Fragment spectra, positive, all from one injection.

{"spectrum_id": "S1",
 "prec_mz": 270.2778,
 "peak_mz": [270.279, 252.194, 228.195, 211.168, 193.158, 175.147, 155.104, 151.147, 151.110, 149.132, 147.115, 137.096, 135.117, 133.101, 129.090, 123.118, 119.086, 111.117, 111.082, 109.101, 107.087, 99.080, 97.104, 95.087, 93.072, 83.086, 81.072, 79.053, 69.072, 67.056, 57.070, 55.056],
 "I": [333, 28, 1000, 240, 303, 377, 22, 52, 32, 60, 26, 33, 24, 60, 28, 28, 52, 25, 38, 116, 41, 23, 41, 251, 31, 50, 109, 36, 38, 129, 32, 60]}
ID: Fragments with one fitting formula: 83.086 C6H11+. tR 180 s.

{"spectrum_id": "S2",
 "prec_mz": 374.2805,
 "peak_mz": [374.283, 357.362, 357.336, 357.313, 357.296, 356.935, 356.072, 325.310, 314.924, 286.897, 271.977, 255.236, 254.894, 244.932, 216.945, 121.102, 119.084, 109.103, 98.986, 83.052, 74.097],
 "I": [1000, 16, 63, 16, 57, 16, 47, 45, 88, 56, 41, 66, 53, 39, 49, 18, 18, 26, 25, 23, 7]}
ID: Fragments with one fitting formula: 121.102 C9H13+, 74.097 C4H12N+. tR 232 s.

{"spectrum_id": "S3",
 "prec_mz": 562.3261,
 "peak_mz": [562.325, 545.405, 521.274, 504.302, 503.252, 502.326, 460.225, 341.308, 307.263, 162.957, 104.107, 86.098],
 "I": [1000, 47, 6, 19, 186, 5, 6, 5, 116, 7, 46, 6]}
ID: Ion formula C26H54KNO7P+; adduct and structure open. Class: Glycerophospholipids. Confidence 0.94. tR 148 s.
Peaks: 562.325 precursor; 503.252 C23H45KO7P+ loss of C3H9N; 307.263 C20H35O2+; 104.107 C5H14NO+

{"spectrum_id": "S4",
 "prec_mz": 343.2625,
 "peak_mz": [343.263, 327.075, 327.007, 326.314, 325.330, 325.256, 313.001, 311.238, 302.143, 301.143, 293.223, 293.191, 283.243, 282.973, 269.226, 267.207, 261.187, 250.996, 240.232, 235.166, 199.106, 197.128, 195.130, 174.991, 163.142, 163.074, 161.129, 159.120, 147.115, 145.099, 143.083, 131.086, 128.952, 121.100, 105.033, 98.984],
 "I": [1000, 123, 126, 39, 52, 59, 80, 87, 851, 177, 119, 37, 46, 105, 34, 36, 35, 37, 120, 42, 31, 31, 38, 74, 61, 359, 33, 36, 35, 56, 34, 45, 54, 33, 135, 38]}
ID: Ion formula probably C23H35O2+. tR 230 s.

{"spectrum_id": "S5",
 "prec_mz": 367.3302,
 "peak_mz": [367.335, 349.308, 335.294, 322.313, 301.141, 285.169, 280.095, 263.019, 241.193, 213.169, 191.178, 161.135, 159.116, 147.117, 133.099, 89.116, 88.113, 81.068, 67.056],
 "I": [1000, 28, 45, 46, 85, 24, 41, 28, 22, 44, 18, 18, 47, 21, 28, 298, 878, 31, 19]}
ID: Fragments with one fitting formula: 159.116 C12H15+, 88.113 C5H14N+. tR 232 s.

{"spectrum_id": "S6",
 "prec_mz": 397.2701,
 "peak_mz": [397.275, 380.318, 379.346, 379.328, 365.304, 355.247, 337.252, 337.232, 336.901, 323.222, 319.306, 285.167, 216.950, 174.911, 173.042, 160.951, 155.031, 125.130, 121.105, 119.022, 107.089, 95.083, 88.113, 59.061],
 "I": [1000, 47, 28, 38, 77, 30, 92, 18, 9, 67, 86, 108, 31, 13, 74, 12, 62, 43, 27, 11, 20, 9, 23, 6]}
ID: Fragments with one fitting formula: 88.113 C5H14N+, 59.061 C2H7N2+. tR 222 s.

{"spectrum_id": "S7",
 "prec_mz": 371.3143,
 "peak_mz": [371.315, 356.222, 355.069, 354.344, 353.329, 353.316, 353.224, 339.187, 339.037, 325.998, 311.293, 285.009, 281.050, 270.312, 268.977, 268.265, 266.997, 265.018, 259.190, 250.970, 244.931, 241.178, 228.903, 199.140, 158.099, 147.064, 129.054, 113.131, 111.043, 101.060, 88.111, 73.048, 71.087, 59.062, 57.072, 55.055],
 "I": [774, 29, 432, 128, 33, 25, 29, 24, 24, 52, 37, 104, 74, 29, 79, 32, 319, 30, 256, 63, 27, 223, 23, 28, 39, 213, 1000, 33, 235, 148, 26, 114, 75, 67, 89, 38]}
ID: Likely formula C22H42O4 ([M+H]+, ion C22H43O4+). Class: Fatty Acyls. Confidence 0.97. tR 235 s.
Ranked candidates for C22H42O4 [M+H]+: 30% Di(2-ethylhexyl) adipate, CCCCC(CC)COC(=O)CCCCC(=O)OCC(CC)CCCC; 10% Dioctyl adipate, CCCCCCCCOC(=O)CCCCC(=O)OCCCCCCCC; 60% something else
Peaks: 371.315 precursor; 259.190 C14H27O4+ loss of C8H16; 241.178 C14H25O3+ loss of C8H18O; 147.064 C6H11O4+; 129.054 C6H9O3+; 111.043 C6H7O2+; 101.060 C5H9O2+

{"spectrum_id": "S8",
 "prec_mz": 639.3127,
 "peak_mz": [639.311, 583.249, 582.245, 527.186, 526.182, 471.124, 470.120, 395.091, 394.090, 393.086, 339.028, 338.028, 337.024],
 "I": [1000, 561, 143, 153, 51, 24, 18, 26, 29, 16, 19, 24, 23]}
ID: Formula candidates: C34H48NaO10+ (87% of fragment height). Precursor loses C4H8 to 583.249. tR 157 s.

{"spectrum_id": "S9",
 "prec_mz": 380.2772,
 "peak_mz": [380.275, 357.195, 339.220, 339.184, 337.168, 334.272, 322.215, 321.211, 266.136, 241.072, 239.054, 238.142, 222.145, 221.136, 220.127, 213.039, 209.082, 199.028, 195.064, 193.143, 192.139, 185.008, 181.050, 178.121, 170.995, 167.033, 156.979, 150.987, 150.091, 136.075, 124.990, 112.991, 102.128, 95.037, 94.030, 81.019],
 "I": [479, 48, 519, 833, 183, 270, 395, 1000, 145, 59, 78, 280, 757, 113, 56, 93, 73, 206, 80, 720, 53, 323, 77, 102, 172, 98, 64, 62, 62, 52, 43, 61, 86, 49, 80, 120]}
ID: Precursor loses CH2O2 to 334.272. Fragments with one fitting formula: 102.128 C6H16N+. tR 150 s.

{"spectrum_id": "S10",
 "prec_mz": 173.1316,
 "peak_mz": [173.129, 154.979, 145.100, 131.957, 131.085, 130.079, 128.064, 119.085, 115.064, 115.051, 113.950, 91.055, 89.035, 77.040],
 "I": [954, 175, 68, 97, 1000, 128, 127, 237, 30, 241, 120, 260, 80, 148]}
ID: Formula candidates: C13H17+ (40% of fragment height). Under C13H17+: peaks explained: 145.100 C11H13+, 131.085 C10H11+, 119.085 C9H11+, 77.040 C6H5+. Precursor loses C3H6 to 131.085. tR 182 s.

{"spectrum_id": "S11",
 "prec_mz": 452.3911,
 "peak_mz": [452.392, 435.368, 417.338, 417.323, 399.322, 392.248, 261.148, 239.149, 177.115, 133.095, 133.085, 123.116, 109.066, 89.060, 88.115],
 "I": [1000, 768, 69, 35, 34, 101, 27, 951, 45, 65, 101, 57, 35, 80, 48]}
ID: [M+NH4]+ of C24H50O6; a weak lead is CCCCCCCCCCCCCCOCCOCCOCCOCCOCCO or something close to it. Class: Organooxygen compounds. Confidence 0.51. tR 262 s.
Ranked candidates for C24H50O6 [M+NH4]+: 43% CCCCCCCCCCCCCCOCCOCCOCCOCCOCCO; 5% CCCCCCCCCCCCC(C)OCCOCCOCCOCCOCCO (in silico); 52% something else
Peaks: 452.392 precursor; 435.368 C24H51O6+ loss of NH3; 239.149 C10H23O6+; 123.116 C9H15+

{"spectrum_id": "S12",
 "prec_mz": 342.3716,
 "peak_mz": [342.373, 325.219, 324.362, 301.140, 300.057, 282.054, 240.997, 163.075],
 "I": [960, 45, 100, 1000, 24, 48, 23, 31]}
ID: Ion formula probably C22H48NO+. tR 264 s.

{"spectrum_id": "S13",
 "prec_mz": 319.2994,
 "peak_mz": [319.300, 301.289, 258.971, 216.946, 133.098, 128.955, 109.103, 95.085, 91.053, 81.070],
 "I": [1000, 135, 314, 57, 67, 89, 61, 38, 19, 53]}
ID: Ion formula probably C22H39O+. tR 231 s.

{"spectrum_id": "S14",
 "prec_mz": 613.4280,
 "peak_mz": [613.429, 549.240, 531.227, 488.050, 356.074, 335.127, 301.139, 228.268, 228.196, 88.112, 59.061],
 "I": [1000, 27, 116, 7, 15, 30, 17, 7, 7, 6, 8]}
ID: Ion formula C32H62NaO9+; adduct and structure open. This ion alone may not settle the call. tR 184 s.

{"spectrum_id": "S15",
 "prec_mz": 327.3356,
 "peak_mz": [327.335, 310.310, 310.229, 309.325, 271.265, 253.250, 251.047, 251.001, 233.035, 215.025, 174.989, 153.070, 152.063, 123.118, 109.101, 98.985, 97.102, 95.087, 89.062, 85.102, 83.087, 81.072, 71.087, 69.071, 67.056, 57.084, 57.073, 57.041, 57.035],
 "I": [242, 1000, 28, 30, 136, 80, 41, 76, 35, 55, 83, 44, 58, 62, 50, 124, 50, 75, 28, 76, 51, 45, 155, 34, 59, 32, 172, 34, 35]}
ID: Likely formula C20H42N2O ([M+H]+, ion C20H43N2O+). Confidence 0.72. tR 188 s.
Ranked candidates for C20H42N2O [M+H]+: 35% N-(2-aminoethyl)octadecanamide, CCCCCCCCCCCCCCCCCC(=O)NCCN; 65% something else
Peaks: 327.335 precursor; 310.310 C20H40NO+ loss of NH3; 109.101 C8H13+; 83.087 C6H11+

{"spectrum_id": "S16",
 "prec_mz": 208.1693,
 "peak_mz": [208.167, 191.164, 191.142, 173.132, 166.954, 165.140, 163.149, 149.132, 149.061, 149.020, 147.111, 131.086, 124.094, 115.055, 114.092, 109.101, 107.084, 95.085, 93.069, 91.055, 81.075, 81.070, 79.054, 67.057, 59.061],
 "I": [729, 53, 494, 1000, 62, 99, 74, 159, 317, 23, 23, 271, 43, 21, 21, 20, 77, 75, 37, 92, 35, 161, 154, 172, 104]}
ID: Precursor loses NH3 to 191.142, H2O + NH3 to 173.132. Fragments with one fitting formula: 149.132 C11H17+, 95.085 C7H11+, 81.070 C6H9+, 79.054 C6H7+. tR 183 s.

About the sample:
Species: Homo sapiens
This injection: treatment: oleic acid; dose: 200 uM; time: 24 h; medium: delipidated serum DMEM; strain: Huh7 Lok cell line; method: QTOF positive mode; genotype: PPP1R3B overexpression; material: cells
Study: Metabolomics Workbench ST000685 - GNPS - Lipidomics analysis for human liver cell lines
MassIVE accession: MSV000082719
